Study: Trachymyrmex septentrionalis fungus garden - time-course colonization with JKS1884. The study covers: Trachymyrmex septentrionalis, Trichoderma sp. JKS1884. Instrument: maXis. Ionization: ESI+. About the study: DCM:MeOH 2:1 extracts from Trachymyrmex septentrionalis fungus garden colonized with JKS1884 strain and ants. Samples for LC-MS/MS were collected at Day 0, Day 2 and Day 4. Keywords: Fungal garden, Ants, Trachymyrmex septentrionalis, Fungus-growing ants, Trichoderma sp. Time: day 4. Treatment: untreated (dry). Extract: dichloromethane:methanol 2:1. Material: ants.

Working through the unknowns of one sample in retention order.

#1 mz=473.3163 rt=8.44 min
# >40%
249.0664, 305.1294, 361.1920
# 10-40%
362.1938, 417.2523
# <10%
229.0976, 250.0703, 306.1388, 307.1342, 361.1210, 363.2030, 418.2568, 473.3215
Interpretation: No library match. Candidate ion formulas, none certain: C31H41N2O2+ (score 0.23, explains 62%).

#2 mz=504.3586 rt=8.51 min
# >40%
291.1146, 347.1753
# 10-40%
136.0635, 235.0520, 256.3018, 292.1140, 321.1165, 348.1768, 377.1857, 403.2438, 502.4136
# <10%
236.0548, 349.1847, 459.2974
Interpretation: Best ion formula, uncertain: C30H51NO3P+. This scan alone may not settle the call.

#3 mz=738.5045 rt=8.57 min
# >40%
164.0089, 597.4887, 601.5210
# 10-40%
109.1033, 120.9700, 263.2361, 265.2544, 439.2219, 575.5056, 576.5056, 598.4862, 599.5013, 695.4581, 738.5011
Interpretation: Best ion formula, uncertain: C39H74NNaO8P+. Likely class: Glycerophospholipids. Estimated probability 0.86.
Peak formulas, by exact mass: 120.9700 C2H2O4P+; 164.0089 C2H8NNaO4P+; 263.2361 C16H32NaO+; 265.2544 C18H33O+; 439.2219 C21H37NaO6P+; 599.5013 C37H68NaO4+; 601.5210 C37H70NaO4+; 695.4581 C36H67NNaO8P+•; 738.5011 C39H74NNaO8P+ precursor

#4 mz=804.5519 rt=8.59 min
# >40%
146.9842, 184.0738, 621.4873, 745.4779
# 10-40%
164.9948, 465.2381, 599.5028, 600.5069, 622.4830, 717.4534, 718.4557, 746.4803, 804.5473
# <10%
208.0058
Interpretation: Tentatively the lipid PC 36:4 (C44H80NO8P, [M+Na]+). Estimated probability 0.58.
Peak formulas, by exact mass: 146.9842 C4H4O4P+; 717.4534 C39H67NaO8P+ (loss of C5H13N); 718.4557 C39H68NaO8P+•; 745.4779 C41H71NaO8P+ (loss of C3H9N); 804.5473 C44H80NNaO8P+ precursor

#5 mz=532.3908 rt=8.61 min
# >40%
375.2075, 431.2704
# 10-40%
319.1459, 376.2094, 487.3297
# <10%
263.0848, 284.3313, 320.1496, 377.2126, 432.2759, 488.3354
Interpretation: Best ion formula, uncertain: C32H55NO3P+. This scan alone may not settle the call.

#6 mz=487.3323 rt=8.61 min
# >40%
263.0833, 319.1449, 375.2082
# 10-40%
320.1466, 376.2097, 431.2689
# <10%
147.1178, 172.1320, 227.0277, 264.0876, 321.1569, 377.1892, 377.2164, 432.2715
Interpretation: Best ion formula, uncertain: C30H48O3P+. This scan alone may not settle the call.

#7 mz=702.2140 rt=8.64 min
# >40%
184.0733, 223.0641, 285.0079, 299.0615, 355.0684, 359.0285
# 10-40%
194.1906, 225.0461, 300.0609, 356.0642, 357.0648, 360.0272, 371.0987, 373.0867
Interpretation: Likely siloxane background ion. Estimated probability 0.95.

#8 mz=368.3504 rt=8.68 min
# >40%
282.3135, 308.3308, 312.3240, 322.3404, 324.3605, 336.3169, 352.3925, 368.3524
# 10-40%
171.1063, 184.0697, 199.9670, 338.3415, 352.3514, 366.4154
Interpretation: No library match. Formula: undetermined. Precursor loses CH2O to 338.3415, C2H4O2 to 308.3308.

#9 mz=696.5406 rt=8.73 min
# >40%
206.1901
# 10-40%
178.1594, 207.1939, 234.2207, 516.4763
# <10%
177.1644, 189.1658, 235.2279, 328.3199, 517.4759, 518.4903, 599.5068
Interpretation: Tentatively the lipid HexCer 34:3;O2 (C40H73NO8, [M+H]+). Estimated probability 0.60.
Peak formulas, by exact mass: 178.1594 C12H20N+; 206.1901 C14H24N+

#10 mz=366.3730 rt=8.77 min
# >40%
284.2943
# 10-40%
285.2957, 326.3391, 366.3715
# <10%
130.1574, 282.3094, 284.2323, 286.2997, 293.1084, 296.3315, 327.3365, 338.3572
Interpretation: Composition C24H48NO+; not identified further. This scan alone may not settle the call.

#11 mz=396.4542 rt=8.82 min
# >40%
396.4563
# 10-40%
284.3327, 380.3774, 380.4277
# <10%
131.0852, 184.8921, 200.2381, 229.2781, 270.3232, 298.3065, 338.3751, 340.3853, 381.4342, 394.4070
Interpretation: Best ion formula, uncertain: C27H58N+. This scan alone may not settle the call.

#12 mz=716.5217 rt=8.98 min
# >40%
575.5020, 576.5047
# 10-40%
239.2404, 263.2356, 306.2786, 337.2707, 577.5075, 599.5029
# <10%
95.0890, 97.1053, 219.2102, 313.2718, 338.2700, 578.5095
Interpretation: Composition C39H75NO8P+; not identified further. This scan alone may not settle the call. Estimated probability 0.96.
Peak formulas, by exact mass: 306.2786 C20H36NO+; 338.2700 C20H36NO3+; 576.5047 C36H66NO4+

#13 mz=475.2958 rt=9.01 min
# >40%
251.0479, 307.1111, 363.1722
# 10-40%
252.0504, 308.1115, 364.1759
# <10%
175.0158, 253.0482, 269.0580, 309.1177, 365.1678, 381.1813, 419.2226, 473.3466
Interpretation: C28H44O4P+; most likely C28H43O4P as [M+H]+. No structure assigned. Estimated probability 0.88.
Peak formulas, by exact mass: 175.0158 C6H8O4P+; 251.0479 C12H12O4P+; 307.1111 C16H20O4P+; 363.1722 C20H28O4P+
Structure candidates for C28H43O4P [M+H]+, most likely first: bis(2,4-ditert-butylphenyl) hydrogen phosphate, CC(C)(C)c1ccc(OP(=O)(O)Oc2ccc(C(C)(C)C)cc2C(C)(C)C)c(C(C)(C)C)c1 (0.30); bis(2,6-ditert-butylphenyl) hydrogen phosphate, CC(C)(C)c1cccc(C(C)(C)C)c1OP(=O)(O)Oc1c(C(C)(C)C)cccc1C(C)(C)C (0.07); CC(C)(C)CC(C)(C)c1ccc(OP(=O)(O)Oc2ccc(C(C)(C)CC(C)(C)C)cc2)cc1 (0.04); bis(3,5-ditert-butylphenyl) hydrogen phosphate, CC(C)(C)c1cc(OP(=O)(O)Oc2cc(C(C)(C)C)cc(C(C)(C)C)c2)cc(C(C)(C)C)c1 (0.03); something else (0.56)

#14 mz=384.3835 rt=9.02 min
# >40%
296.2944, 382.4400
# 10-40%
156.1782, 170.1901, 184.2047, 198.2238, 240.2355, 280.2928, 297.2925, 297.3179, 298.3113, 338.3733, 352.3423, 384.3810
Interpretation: Best ion formula, uncertain: C24H50NO2+.

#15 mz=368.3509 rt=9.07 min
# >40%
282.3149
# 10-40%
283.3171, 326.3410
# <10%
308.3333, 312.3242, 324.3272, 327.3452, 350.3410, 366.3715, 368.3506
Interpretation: Composition C23H46NO2+; not identified further. This scan alone may not settle the call.

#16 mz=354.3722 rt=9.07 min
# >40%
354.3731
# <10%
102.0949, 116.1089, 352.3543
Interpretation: Best ion formula, uncertain: C23H48NO+. This scan alone may not settle the call.

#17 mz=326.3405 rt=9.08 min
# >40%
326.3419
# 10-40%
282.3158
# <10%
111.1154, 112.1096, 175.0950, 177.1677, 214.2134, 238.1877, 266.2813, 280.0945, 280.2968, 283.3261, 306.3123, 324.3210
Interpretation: Best ion formula, uncertain: C21H44NO+.

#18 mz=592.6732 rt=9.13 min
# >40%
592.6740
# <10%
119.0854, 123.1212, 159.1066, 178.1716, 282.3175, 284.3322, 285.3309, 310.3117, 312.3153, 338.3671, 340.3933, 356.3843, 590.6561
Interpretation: Composition C41H86N+; not identified further. This scan alone may not settle the call.

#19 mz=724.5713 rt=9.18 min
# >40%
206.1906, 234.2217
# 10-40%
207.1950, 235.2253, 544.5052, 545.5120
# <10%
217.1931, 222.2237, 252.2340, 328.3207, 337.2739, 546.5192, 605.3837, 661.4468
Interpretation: Tentatively the lipid HexCer 36:3;O2 (C42H77NO8, [M+H]+). Estimated probability 0.63.
Peak formulas, by exact mass: 206.1906 C14H24N+; 234.2217 C16H28N+; 328.3207 C20H42NO2+; 544.5052 C40H64+•; 545.5120 C40H65+

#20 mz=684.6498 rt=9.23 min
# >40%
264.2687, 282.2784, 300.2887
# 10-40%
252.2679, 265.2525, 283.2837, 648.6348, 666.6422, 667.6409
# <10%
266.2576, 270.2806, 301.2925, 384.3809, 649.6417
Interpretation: Composition C42H86NO5+; not identified further. This scan alone may not settle the call.

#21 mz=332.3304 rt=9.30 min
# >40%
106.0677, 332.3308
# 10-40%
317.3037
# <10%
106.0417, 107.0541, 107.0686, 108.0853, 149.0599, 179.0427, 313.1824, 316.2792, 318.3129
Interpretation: Composition C23H42N+; not identified further. This scan alone may not settle the call.

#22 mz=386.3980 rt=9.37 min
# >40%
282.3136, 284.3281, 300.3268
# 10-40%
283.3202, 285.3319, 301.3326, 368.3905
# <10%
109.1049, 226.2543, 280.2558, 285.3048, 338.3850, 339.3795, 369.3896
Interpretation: Best ion formula, uncertain: C24H52NO2+. This ion alone may not settle the call.

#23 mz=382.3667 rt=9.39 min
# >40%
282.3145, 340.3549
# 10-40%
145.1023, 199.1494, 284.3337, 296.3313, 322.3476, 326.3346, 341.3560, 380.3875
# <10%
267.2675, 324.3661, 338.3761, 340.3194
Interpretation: Composition C24H48NO2+; not identified further. This scan alone may not settle the call.

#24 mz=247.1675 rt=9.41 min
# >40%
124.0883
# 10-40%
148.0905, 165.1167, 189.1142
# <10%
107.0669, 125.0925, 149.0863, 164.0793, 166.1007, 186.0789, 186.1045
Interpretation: Best ion formula, uncertain: C12H19N6+. The call may need more than this one scan. Estimated probability 0.76.
Peak formulas, by exact mass: 124.0883 C6H10N3+; 186.1045 C11H12N3+ (loss of CH7N3); 189.1142 C10H13N4+ (loss of C2H6N2)

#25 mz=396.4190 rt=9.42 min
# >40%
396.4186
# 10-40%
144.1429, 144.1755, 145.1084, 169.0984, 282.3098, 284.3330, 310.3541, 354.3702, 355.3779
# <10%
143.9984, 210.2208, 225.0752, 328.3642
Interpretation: Best ion formula, uncertain: C26H54NO+.

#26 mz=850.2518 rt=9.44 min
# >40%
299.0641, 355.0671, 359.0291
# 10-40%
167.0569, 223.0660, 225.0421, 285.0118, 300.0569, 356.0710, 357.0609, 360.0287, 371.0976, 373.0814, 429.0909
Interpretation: Likely siloxane background ion. Estimated probability 0.95.

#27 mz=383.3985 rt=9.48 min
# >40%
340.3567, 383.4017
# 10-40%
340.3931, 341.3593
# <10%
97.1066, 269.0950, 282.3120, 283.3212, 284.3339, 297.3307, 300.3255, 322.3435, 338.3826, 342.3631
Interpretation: Best ion formula, uncertain: C24H51N2O+. This scan alone may not settle the call.

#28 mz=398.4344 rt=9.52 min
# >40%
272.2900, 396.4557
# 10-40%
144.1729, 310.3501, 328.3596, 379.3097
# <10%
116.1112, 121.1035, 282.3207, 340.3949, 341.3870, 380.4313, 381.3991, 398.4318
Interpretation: Best ion formula, uncertain: C26H56NO+. Much of the strong signal is not assigned to this ion.

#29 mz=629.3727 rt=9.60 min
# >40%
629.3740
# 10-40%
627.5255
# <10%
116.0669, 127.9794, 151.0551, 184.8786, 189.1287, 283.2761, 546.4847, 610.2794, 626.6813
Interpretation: Best ion formula, uncertain: C38H55NaO4P+. This ion alone may not settle the call.
